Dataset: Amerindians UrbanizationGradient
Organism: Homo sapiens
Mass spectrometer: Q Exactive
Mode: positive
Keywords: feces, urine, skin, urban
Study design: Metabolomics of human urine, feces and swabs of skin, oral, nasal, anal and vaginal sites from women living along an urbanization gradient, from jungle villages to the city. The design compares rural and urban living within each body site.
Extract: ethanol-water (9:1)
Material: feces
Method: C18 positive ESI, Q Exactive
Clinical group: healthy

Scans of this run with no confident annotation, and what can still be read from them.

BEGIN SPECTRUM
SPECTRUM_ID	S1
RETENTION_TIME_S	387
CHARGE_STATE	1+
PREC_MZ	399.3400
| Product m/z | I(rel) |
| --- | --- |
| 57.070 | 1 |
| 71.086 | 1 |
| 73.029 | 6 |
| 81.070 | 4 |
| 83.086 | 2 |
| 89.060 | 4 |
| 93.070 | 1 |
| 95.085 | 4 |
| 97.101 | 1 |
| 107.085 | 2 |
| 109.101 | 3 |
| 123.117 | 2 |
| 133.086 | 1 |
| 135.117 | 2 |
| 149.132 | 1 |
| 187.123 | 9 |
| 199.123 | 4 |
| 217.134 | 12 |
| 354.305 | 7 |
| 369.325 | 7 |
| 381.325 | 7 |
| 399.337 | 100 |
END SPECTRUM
Tentative composition C26H43N2O+. (p = 0.81).
Assigned peaks: 399.337: C26H43N2O+ (precursor); 381.325: C26H41N2+; 369.325: C25H41N2+; 354.305: C24H38N2+•; 217.134: C13H17N2O+; 199.123: C13H15N2+; 187.123: C12H15N2+; 149.132: C11H17+; 123.117: C9H15+; 109.101: C8H13+; 107.085: C8H11+; 97.101: C7H13+; 95.085: C7H11+; 93.070: C7H9+; 83.086: C6H11+; 81.070: C6H9+; 71.086: C5H11+; 57.070: C4H9+

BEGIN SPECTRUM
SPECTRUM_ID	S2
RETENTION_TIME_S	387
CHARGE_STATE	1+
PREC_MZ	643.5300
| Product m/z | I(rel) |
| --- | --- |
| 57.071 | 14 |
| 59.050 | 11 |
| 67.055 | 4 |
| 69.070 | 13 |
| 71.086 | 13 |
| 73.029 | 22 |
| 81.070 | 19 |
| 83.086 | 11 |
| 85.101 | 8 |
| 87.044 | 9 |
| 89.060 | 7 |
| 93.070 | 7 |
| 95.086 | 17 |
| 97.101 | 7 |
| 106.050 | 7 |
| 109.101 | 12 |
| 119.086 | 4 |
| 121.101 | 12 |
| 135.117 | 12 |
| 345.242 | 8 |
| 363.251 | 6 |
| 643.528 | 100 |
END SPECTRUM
Candidate ion formulas, none certain: C41H71O5+ (score 0.63, explains 96%). Top candidate: [M+H]+ of C41H70O5. Under C41H71O5+: fragments: 363.251 C22H35O4+, 345.242 C22H33O3+, 119.086 C9H11+, 109.101 C8H13+, 97.101 C7H13+, 95.086 C7H11+, 93.070 C7H9+, 87.044 C4H7O2+, 85.101 C6H13+, 83.086 C6H11+, 81.070 C6H9+, 73.029 C3H5O2+, 71.086 C5H11+, 69.070 C5H9+, 67.055 C5H7+, 59.050 C3H7O+, 57.071 C4H9+. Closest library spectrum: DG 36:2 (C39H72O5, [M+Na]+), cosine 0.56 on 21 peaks; too weak to name it. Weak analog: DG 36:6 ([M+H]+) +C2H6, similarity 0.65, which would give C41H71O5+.

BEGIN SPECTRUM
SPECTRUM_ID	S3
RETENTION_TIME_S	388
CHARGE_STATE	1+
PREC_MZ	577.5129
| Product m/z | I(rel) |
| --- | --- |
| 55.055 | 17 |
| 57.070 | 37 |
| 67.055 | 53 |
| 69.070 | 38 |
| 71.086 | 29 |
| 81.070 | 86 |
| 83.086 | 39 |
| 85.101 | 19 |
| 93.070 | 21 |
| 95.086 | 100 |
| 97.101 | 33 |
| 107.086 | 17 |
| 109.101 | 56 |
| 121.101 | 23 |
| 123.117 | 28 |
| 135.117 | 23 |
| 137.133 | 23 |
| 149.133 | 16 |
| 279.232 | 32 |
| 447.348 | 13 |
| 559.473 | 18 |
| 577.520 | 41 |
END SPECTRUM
Low-mass fragments fit 149.133 C11H17+, 137.133 C10H17+, 123.117 C9H15+, 109.101 C8H13+, 107.086 C8H11+, 97.101 C7H13+, 95.086 C7H11+, 93.070 C7H9+, 85.101 C6H13+, 83.086 C6H11+, 81.070 C6H9+, 71.086 C5H11+, 69.070 C5H9+, 67.055 C5H7+, 57.070 C4H9+, 55.055 C4H7+. Candidate ion formulas, none certain: C32H69N2O6+ (score 0.40, explains 96%). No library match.
